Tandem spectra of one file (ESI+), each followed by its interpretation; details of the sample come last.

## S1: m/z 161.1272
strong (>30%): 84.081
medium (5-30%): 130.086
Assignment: The ion is C7H17N2O2+. tR 907 s. Energy setting: 20.
Peaks: m/z 84.081 C5H10N+; m/z 130.086 C6H12NO2+

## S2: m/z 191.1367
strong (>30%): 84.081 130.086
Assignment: [M+H]+ of C8H18N2O3; best candidate, uncertain: 2-amino-6-(2-hydroxyethylamino)hexanoic acid, NC(CCCCNCCO)C(=O)O. A better scan would help confirm this. tR 921 s. Energy setting: 20.
Peaks: m/z 84.081 C5H10N+; m/z 130.086 C6H12NO2+
Candidates for C8H18N2O3 [M+H]+, with the chance of each: 2-amino-6-(2-hydroxyethylamino)hexanoic acid, NC(CCCCNCCO)C(=O)O 69%; none of these 31%

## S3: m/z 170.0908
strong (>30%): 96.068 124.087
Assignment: Ion C7H12N3O2+, likely [M+H]+ of C7H11N3O2; structure open. Likely class: Carboxylic acids and derivatives. tR 869 s. Energy setting: 20.
Peaks: m/z 124.087 C6H10N3+
Candidates for C7H11N3O2 [M+H]+, with the chance of each: 1-Methyl-L-histidine, Cn1cnc(CC(N)C(=O)O)c1 24%; 3-methylhistidine, Cn1cncc1CC(N)C(=O)O 20%; none of these 56%

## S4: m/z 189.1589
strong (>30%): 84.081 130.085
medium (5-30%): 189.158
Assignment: The ion is C9H21N2O2+. tR 862 s. Energy setting: 20.
Peaks: m/z 84.081 C5H10N+; m/z 130.085 C6H12NO2+; m/z 189.158 precursor

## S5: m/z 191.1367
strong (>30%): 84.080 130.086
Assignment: [M+H]+ of C8H18N2O3; best candidate, uncertain: 2-amino-6-(2-hydroxyethylamino)hexanoic acid, NC(CCCCNCCO)C(=O)O. A better scan would help confirm this. tR 926 s. Energy setting: 20.
Peaks: m/z 84.080 C5H10N+; m/z 130.086 C6H12NO2+
Candidates for C8H18N2O3 [M+H]+, with the chance of each: 2-amino-6-(2-hydroxyethylamino)hexanoic acid, NC(CCCCNCCO)C(=O)O 69%; none of these 31%

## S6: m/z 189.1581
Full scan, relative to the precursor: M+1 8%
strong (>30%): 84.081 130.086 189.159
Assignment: The ion is C9H21N2O2+. tR 866 s. Energy setting: 20.
Peaks: m/z 84.081 C5H10N+; m/z 130.086 C6H12NO2+; m/z 189.159 precursor

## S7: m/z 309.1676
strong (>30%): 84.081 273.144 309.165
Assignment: The ion is C12H25N2O7+. A better scan would help confirm this. tR 931 s. Energy setting: 20.
Peaks: m/z 84.081 C5H10N+; m/z 273.144 C12H21N2O5+; m/z 309.165 precursor
Candidates for C12H24N2O7 [M+H]+, with the chance of each: fructosyl-lysine, NC(CCCCNCC(=O)C(O)C(O)C(O)CO)C(=O)O 27%; none of these 73%

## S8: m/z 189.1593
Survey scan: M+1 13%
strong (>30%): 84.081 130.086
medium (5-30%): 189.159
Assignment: The ion is C9H21N2O2+. tR 866 s. Energy setting: 20.
Peaks: m/z 84.081 C5H10N+; m/z 130.086 C6H12NO2+; m/z 189.159 precursor

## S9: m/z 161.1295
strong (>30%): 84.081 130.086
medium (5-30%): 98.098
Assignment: The ion is C7H17N2O2+. tR 908 s. Energy setting: 20.
Peaks: m/z 84.081 C5H10N+; m/z 98.098 C6H12N+; m/z 130.086 C6H12NO2+

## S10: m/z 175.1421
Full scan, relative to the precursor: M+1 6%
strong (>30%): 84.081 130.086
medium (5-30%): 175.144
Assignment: Likely N6,N6-Dimethyllysine, CN(C)CCCCC(N)C(=O)O (C8H18N2O2, [M+H]+). tR 877 s. Energy setting: 20.
Peaks: m/z 84.081 C5H10N+; m/z 130.086 C6H12NO2+; m/z 175.144 precursor
Candidates for C8H18N2O2 [M+H]+, with the chance of each: N6,N6-Dimethyllysine, CN(C)CCCCC(N)C(=O)O 78%; none of these 22%

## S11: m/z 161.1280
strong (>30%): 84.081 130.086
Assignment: The ion is C7H17N2O2+. tR 907 s. Energy setting: 20.
Peaks: m/z 84.081 C5H10N+; m/z 130.086 C6H12NO2+

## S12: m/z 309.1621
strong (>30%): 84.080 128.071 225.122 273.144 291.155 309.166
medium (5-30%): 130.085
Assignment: The ion is C12H25N2O7+. A better scan would help confirm this. tR 942 s. Energy setting: 20.
Peaks: m/z 84.080 C5H10N+; m/z 128.071 C6H10NO2+; m/z 130.085 C6H12NO2+; m/z 225.122 C11H17N2O3+; m/z 273.144 C12H21N2O5+; m/z 291.155 C12H23N2O6+; m/z 309.166 precursor
Candidates for C12H24N2O7 [M+H]+, with the chance of each: fructosyl-lysine, NC(CCCCNCC(=O)C(O)C(O)C(O)CO)C(=O)O 25%; none of these 75%

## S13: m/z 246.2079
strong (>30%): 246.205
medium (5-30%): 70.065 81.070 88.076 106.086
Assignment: Tentative composition C13H28NO3+. tR 913 s. Energy setting: 20.
Peaks: m/z 70.065 C4H8N+; m/z 81.070 C6H9+; m/z 88.076 C4H10NO+; m/z 106.086 C4H12NO2+; m/z 246.205 precursor

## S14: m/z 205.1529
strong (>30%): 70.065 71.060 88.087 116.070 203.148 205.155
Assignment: Tentative composition C9H21N2O3+. tR 886 s. Energy setting: 20.
Peaks: m/z 70.065 C4H8N+; m/z 71.060 C3H7N2+; m/z 116.070 C5H10NO2+

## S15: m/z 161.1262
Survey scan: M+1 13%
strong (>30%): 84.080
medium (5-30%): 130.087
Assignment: The ion is C7H17N2O2+. tR 908 s. Energy setting: 20.
Peaks: m/z 84.080 C5H10N+; m/z 130.087 C6H12NO2+

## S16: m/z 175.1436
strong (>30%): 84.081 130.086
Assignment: Likely N6,N6-Dimethyllysine, CN(C)CCCCC(N)C(=O)O (C8H18N2O2, [M+H]+). tR 873 s. Energy setting: 20.
Peaks: m/z 84.081 C5H10N+; m/z 130.086 C6H12NO2+
Candidates for C8H18N2O2 [M+H]+, with the chance of each: N6,N6-Dimethyllysine, CN(C)CCCCC(N)C(=O)O 77%; none of these 23%

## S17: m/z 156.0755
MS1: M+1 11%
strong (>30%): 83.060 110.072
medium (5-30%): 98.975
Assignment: [M+H]+ of C6H9N3O2; best candidate, uncertain: histidine, NC(Cc1c[nH]cn1)C(=O)O. Likely class: Carboxylic acids and derivatives. tR 925 s. Energy setting: 20.
Peaks: m/z 83.060 C4H7N2+; m/z 110.072 C5H8N3+
Candidates for C6H9N3O2 [M+H]+, with the chance of each: histidine, NC(Cc1c[nH]cn1)C(=O)O 69%; none of these 31%

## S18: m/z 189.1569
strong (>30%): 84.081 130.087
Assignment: The ion is C9H21N2O2+. Likely class: Carboxylic acids and derivatives. tR 860 s. Energy setting: 20.
Peaks: m/z 84.081 C5H10N+; m/z 130.087 C6H12NO2+

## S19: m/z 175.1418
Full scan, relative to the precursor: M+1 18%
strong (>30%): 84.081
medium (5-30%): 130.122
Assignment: Likely N6,N6-Dimethyllysine, CN(C)CCCCC(N)C(=O)O (C8H18N2O2, [M+H]+). Likely class: Carboxylic acids and derivatives. A better scan would help confirm this. tR 874 s. Energy setting: 20.
Peaks: m/z 84.081 C5H10N+; m/z 130.122 C7H16NO+
Candidates for C8H18N2O2 [M+H]+, with the chance of each: N6,N6-Dimethyllysine, CN(C)CCCCC(N)C(=O)O 72%; none of these 28%

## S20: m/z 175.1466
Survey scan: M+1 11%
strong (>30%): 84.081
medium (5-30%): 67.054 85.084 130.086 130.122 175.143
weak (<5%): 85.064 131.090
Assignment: Ion C8H19N2O2+, likely [M+H]+ of C8H18N2O2; structure open. tR 887 s. Energy setting: 20.
Peaks: m/z 67.054 C5H7+; m/z 84.081 C5H10N+; m/z 85.064 C5H9O+; m/z 130.086 C6H12NO2+; m/z 130.122 C7H16NO+; m/z 175.143 precursor
Candidates for C8H18N2O2 [M+H]+, with the chance of each: N6,N6-Dimethyllysine, CN(C)CCCCC(N)C(=O)O 37%; 2-amino-6-(ethylamino)hexanoic acid, CCNCCCCC(N)C(=O)O 5%; none of these 58%

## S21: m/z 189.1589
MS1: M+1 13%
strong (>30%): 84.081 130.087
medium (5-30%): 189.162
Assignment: The ion is C9H21N2O2+. tR 863 s. Energy setting: 20.
Peaks: m/z 84.081 C5H10N+; m/z 130.087 C6H12NO2+

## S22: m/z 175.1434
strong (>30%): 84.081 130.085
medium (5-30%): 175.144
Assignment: Likely N6,N6-Dimethyllysine, CN(C)CCCCC(N)C(=O)O (C8H18N2O2, [M+H]+). tR 875 s. Energy setting: 20.
Peaks: m/z 84.081 C5H10N+; m/z 130.085 C6H12NO2+; m/z 175.144 precursor
Candidates for C8H18N2O2 [M+H]+, with the chance of each: N6,N6-Dimethyllysine, CN(C)CCCCC(N)C(=O)O 78%; none of these 22%

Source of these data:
Sample origin: Homo sapiens
Acquired on: Bruker Impact II QqTOF
Sample metadata: method: HILIC; SeQuant ZIC-pHILIC Column; Bruker Impact II QqTOF; clinical group: decompensated NAFLD-related cirrhosis; material: serum; chromatography: HILIC; SeQuant ZIC-pHILIC Column
Study: Cirrhosis-related metabolomics study
Accession: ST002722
